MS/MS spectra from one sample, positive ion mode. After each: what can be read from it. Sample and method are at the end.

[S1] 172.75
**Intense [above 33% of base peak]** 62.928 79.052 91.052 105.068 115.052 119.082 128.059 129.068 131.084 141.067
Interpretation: Unknown. Elutes at 30.1 min.

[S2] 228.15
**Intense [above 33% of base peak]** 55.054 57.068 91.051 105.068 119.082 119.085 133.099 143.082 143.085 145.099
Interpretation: Low-mass fragments fit 119.085 C9H11+, 55.054 C4H7+. Elutes at 30.1 min.

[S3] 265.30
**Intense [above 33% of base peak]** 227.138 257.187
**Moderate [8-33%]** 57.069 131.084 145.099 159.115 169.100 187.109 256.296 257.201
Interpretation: Unassigned. Elutes at 30.1 min.

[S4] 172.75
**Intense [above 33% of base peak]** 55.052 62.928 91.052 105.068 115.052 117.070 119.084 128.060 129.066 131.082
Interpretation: Unassigned. Elutes at 30.2 min.

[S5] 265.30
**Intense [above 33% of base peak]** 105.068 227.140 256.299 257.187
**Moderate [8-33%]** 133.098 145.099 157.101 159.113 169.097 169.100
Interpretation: Unknown. Elutes at 30.2 min.

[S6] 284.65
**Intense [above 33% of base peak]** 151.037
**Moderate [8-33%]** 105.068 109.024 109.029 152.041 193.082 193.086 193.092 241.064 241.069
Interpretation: Not annotated. Elutes at 30.2 min.

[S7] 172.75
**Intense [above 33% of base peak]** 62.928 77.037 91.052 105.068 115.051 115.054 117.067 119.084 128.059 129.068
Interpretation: No annotation. Elutes at 30.2 min.

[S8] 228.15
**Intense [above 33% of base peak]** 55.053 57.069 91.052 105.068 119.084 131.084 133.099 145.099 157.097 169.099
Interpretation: Unassigned. Elutes at 30.2 min.

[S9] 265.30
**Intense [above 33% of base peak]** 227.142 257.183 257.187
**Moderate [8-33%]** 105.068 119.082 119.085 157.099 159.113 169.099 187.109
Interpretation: Not annotated. Elutes at 30.2 min.

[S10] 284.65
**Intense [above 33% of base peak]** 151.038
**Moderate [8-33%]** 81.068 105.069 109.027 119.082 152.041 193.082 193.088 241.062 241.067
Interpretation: Unknown. Elutes at 30.2 min.

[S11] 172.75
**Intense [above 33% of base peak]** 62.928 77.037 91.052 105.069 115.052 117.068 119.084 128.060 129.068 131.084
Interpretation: Not annotated. Elutes at 30.2 min.

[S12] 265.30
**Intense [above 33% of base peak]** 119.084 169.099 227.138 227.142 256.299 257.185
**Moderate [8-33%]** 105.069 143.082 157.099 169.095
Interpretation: Not annotated. Elutes at 30.2 min.

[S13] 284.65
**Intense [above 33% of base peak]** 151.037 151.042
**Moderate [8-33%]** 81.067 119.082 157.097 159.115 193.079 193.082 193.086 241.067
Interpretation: Not annotated. Elutes at 30.2 min.

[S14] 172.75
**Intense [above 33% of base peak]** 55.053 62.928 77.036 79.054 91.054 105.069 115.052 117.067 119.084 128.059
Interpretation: Not annotated. Elutes at 30.2 min.

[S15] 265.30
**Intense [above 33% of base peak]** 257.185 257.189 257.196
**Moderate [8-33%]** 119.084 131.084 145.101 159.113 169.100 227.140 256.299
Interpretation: Unassigned. Elutes at 30.2 min.

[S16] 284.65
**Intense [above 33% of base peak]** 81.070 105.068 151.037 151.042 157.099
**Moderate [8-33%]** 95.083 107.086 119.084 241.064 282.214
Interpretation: Low-mass fragments fit 81.070 C6H9+. Elutes at 30.2 min.

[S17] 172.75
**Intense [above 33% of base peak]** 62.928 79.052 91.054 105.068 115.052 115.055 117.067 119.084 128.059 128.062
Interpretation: Unknown. Elutes at 30.2 min.

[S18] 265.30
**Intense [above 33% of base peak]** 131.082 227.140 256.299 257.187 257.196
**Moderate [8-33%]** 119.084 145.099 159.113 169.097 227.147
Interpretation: No confident match or formula. Elutes at 30.2 min.

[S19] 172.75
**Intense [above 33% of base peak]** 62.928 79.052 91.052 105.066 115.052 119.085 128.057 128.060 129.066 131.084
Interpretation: Not annotated. Elutes at 30.2 min.

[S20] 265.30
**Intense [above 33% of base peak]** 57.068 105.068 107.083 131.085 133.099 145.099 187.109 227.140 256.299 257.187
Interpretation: Unassigned. Elutes at 30.2 min.

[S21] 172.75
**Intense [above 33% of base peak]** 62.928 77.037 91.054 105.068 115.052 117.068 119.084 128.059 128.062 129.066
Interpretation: Unassigned. Elutes at 30.2 min.

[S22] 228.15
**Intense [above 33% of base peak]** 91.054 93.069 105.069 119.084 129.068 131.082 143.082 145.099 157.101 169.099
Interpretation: No confident match or formula. Elutes at 30.2 min.

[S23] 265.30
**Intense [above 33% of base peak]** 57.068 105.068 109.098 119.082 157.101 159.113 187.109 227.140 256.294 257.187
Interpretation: Unknown. Elutes at 30.2 min.

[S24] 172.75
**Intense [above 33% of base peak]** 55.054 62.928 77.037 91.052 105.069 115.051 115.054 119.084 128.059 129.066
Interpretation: No confident match or formula. Elutes at 30.2 min.

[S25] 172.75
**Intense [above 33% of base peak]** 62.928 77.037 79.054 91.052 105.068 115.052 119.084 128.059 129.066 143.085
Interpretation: Unassigned. Elutes at 30.3 min.

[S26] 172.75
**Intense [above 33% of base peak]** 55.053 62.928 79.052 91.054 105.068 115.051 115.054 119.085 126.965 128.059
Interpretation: Not annotated. Elutes at 30.3 min.

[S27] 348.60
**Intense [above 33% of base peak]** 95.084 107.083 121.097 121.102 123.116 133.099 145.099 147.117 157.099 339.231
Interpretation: Low-mass fragments fit 147.117 C11H15+, 121.097 C4H13N2O2+. Elutes at 30.3 min.

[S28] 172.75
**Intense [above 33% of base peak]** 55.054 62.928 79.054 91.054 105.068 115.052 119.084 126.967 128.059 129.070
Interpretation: Not annotated. Elutes at 30.3 min.

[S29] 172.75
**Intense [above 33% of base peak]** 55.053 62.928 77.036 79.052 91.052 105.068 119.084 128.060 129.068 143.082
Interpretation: Unassigned. Elutes at 30.3 min.

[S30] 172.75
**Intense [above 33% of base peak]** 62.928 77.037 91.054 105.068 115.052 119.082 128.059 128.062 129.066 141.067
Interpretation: No confident match or formula. Elutes at 30.3 min.

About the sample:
Source given for the study: Water
Material: river water passive sampler extract
Method: in-house method, reversed-phase LC-HRMS
